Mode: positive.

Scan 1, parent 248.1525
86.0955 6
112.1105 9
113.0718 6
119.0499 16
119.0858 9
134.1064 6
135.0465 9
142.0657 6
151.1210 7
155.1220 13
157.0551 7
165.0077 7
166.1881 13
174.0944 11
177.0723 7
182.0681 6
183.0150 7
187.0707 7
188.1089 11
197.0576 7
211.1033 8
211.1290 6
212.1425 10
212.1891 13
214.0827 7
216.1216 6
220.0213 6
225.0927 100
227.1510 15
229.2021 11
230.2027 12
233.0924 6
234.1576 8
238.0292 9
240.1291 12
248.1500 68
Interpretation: By mass alone: 113.0718 C5H9N2O+, 86.0955 C5H12N+. No confident formula. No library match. Retention time: 126 s.

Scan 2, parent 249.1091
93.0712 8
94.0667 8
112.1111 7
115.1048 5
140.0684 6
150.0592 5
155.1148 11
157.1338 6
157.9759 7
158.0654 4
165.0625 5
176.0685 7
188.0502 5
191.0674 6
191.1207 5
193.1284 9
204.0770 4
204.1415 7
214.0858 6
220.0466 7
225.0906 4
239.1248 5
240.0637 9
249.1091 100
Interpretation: Ion formula C12H18NaO4+; adduct and structure open. This ion alone may not settle the call. Retention time: 130 s.

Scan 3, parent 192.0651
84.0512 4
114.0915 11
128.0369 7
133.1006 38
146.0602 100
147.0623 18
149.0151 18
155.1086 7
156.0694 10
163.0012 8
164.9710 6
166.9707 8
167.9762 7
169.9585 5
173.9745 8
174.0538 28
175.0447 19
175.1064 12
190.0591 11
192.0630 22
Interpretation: Likely formula C10H9NO3 ([M+H]+, ion C10H10NO3+). Retention time: 128 s.

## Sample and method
Sample origin: Mus musculus
MS platform: maXis
Study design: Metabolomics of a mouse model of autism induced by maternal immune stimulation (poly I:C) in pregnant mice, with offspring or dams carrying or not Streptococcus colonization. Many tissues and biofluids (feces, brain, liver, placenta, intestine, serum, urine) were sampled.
Sample: material: cecum
Title: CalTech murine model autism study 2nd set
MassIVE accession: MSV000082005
